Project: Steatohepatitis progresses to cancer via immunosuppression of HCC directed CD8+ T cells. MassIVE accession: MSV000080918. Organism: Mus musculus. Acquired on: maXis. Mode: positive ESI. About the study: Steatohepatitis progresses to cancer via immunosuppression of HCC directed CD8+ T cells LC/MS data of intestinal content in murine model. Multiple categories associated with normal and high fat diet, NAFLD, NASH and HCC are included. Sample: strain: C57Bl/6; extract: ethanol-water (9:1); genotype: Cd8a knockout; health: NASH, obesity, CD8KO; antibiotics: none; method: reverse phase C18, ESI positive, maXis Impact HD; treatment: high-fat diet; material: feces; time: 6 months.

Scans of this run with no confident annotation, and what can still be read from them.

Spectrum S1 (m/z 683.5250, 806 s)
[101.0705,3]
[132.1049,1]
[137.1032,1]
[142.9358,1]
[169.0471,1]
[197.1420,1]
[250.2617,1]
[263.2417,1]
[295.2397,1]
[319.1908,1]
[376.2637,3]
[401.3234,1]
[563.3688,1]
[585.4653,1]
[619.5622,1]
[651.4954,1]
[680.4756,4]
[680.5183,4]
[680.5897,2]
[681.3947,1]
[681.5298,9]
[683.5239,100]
Tentative composition C43H71O6+. This scan alone may not settle the call.

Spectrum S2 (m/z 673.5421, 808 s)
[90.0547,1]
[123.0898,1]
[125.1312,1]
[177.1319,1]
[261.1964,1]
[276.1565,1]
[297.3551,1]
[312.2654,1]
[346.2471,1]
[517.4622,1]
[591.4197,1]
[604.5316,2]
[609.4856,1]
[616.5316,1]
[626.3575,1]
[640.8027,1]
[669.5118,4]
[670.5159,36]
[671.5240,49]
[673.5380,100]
Tentative composition C42H73O6+. This scan alone may not settle the call.

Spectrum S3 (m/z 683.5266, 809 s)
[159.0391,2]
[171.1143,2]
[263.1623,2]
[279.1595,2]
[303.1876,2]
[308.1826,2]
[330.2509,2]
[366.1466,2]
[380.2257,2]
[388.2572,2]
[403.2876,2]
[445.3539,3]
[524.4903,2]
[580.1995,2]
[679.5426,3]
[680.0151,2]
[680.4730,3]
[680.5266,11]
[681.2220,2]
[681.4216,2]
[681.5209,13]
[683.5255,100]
Tentative composition C43H71O6+. This scan alone may not settle the call.

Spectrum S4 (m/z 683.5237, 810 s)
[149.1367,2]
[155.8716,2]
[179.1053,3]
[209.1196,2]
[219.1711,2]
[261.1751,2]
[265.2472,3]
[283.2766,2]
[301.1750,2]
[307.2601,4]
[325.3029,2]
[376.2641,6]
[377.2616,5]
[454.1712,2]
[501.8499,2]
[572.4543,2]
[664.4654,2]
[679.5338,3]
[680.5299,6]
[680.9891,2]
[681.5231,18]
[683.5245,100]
Tentative composition C43H71O6+. This scan alone may not settle the call.

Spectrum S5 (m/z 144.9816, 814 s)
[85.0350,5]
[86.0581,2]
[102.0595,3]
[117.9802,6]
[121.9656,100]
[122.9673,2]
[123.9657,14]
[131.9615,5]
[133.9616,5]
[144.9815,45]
Likely inorganic or metal-containing ion.

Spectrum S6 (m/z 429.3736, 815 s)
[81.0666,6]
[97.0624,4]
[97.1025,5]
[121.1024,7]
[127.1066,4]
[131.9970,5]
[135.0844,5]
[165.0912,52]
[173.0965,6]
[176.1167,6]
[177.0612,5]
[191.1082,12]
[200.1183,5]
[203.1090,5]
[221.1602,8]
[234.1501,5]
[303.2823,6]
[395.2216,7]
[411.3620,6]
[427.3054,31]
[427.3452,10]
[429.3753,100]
Neutral losses: H2O to 411.3620. Low-mass fragments fit 165.0912 C10H13O2+.

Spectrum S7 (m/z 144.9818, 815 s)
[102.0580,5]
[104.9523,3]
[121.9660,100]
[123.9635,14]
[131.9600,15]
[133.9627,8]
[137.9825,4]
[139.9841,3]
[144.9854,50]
Likely inorganic or metal-containing ion.

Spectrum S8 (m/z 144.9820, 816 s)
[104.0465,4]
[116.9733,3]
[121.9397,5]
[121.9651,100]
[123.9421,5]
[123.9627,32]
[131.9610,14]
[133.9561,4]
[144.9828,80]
Likely inorganic or metal-containing ion.

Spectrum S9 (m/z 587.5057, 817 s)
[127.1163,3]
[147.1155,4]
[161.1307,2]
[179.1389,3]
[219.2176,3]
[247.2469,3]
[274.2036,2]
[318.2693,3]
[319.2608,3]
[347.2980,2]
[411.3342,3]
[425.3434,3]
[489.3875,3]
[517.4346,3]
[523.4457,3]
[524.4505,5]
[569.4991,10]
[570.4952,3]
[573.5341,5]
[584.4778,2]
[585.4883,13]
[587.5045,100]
Tentative composition C38H67O4+.

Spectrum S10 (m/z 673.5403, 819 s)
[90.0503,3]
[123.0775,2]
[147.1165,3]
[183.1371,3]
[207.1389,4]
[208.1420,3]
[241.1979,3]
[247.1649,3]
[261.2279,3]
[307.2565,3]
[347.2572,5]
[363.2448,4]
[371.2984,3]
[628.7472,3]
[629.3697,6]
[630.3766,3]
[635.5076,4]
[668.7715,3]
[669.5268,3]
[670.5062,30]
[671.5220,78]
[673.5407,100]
Tentative composition C42H73O6+.

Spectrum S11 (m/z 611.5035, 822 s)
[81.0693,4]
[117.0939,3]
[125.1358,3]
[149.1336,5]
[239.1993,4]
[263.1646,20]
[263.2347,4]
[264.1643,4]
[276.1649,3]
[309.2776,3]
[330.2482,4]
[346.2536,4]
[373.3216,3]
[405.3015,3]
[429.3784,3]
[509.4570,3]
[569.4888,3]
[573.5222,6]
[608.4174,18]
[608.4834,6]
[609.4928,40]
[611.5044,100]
Tentative composition C40H67O4+. This scan alone may not settle the call.

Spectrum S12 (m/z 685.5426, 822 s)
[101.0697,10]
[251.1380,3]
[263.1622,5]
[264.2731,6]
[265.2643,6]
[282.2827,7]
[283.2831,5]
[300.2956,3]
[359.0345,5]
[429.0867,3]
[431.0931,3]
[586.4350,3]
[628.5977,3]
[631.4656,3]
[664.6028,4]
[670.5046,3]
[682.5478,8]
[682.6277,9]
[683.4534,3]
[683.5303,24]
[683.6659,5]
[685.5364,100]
Low-mass fragments fit 101.0697 C4H9N2O+.

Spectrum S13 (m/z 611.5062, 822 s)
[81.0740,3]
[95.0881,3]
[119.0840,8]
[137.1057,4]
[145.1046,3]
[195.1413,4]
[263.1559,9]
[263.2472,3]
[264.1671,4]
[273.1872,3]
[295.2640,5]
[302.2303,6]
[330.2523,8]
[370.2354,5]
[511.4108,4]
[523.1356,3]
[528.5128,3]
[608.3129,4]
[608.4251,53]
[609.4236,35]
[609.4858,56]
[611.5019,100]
Tentative composition C40H67O4+. This scan alone may not settle the call.

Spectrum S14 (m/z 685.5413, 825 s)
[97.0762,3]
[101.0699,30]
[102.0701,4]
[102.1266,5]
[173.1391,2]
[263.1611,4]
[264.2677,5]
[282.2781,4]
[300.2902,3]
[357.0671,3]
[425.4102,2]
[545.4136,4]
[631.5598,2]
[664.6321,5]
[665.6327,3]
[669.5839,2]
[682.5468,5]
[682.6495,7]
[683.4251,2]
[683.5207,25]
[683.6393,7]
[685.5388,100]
Low-mass fragments fit 102.1266 C6H16N+, 101.0699 C4H9N2O+, 97.0762 C5H9N2+.

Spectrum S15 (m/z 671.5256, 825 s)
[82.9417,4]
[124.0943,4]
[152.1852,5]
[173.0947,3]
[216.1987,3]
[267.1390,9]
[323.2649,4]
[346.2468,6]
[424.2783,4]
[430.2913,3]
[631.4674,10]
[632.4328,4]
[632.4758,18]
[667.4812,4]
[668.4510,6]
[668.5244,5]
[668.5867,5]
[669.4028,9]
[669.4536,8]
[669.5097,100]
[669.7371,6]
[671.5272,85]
Formula candidates: C42H71O6+ 0.16.

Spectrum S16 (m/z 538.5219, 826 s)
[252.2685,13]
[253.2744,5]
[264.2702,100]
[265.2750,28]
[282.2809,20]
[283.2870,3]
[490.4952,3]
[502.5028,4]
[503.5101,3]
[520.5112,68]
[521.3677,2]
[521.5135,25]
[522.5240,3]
Ion formula C34H68NO3+; adduct and structure open. This scan alone may not settle the call.

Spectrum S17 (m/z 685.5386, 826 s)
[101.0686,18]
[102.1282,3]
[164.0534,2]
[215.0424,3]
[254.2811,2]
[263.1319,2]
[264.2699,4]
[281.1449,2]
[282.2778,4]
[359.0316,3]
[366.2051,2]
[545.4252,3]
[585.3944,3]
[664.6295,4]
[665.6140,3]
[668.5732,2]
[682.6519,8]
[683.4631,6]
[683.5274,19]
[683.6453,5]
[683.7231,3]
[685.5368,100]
Low-mass fragments fit 102.1282 C6H16N+.

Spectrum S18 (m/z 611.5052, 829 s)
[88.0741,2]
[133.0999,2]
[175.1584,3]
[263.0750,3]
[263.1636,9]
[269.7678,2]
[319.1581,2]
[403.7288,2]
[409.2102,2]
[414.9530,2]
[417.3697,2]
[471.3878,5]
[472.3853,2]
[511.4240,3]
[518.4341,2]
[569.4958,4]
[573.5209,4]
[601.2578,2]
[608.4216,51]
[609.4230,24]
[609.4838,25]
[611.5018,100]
Tentative composition C40H67O4+. This scan alone may not settle the call.

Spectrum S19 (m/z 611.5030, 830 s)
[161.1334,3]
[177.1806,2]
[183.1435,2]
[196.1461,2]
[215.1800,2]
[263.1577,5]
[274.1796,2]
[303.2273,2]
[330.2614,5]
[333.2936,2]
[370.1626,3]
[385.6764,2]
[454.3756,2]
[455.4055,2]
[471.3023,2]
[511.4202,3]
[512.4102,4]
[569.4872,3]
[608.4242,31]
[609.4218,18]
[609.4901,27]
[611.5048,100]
Tentative composition C40H67O4+. This scan alone may not settle the call.

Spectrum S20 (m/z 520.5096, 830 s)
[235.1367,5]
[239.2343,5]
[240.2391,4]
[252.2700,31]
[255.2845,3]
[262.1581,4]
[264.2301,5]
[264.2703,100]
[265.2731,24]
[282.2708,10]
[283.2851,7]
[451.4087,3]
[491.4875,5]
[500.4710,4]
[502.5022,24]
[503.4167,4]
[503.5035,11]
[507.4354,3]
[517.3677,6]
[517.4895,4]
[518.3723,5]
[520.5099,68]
Ion formula C34H66NO2+; adduct and structure open. This scan alone may not settle the call.

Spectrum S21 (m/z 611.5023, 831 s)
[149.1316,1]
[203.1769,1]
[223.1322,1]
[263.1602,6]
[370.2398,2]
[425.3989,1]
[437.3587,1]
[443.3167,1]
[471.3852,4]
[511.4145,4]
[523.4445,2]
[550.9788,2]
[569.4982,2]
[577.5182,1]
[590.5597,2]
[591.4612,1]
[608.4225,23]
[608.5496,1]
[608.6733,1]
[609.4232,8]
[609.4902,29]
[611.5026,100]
Tentative composition C40H67O4+. This scan alone may not settle the call.

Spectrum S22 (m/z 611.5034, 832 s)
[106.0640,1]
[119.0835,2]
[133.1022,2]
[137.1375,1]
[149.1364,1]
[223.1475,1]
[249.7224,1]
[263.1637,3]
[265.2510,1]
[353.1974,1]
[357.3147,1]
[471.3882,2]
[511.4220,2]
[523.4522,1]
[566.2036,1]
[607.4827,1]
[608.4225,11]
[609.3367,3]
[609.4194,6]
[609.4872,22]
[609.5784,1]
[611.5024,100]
Tentative composition C40H67O4+. This scan alone may not settle the call.
